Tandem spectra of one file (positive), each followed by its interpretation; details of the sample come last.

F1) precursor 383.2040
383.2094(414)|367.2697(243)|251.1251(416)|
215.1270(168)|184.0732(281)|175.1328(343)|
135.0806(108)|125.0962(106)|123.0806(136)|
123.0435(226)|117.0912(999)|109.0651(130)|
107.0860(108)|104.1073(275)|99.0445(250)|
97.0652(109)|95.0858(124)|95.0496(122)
Best ion formula, uncertain: C18H32NaO7+. The call may need more than this one scan. (p = 0.63). tR 192 s.
Assigned peaks: 251.1251 C12H20NaO4+; 215.1270 C11H19O4+; 184.0732 C9H12O4+•; 175.1328 C9H19O3+; 135.0806 C9H11O+; 123.0435 C7H7O2+; 117.0912 C6H13O2+; 109.0651 C7H9O+; 107.0860 C8H11+; 99.0445 C5H7O2+; 97.0652 C6H9O+; 95.0858 C7H11+; 95.0496 C6H7O+
Ranked candidates for C18H32O7 [M+Na]+: Tributyl citrate, CCCCOC(=O)CC(O)(CC(=O)OCCCC)C(=O)OCCCC (43%); something else (57%)

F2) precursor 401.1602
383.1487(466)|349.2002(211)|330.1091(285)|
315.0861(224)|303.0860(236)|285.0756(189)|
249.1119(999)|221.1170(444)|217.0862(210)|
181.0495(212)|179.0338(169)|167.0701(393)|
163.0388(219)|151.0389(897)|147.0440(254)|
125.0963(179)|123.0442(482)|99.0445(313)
Best ion formula, uncertain: C22H25O7+. This scan alone may not settle the call. (p = 0.52). tR 191 s.
Assigned peaks: 383.1487 C22H23O6+; 330.1091 C18H18O6+•; 315.0861 C17H15O6+; 303.0860 C16H15O6+; 285.0756 C16H13O5+; 249.1119 C14H17O4+; 221.1170 C13H17O3+; 217.0862 C13H13O3+; 181.0495 C9H9O4+; 179.0338 C9H7O4+; 167.0701 C9H11O3+; 163.0388 C9H7O3+; 151.0389 C8H7O3+; 147.0440 C9H7O2+; 123.0442 C7H7O2+; 99.0445 C5H7O2+

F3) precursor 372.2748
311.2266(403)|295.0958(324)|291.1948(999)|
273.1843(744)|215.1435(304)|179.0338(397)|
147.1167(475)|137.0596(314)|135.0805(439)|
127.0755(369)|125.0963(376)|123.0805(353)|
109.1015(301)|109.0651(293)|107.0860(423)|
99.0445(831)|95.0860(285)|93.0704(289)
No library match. Formula candidates: C20H38NO5+ 0.75. If C20H38NO5+: peaks explained: 291.1948 C18H27O3+, 273.1843 C18H25O2+, 147.1167 C11H15+, 137.0596 C8H9O2+, 135.0805 C9H11O+, 127.0755 C7H11O2+, 109.1015 C8H13+, 109.0651 C7H9O+, 107.0860 C8H11+, 99.0445 C5H7O2+, 95.0860 C7H11+, 93.0704 C7H9+. tR 193 s.

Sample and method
Source given for the study: environmental samples
Instrument: Q-Exactive
Preparation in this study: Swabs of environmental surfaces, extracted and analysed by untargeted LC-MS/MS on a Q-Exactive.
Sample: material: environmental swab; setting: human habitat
Dataset: MS Human Habitat Group 2
Keywords: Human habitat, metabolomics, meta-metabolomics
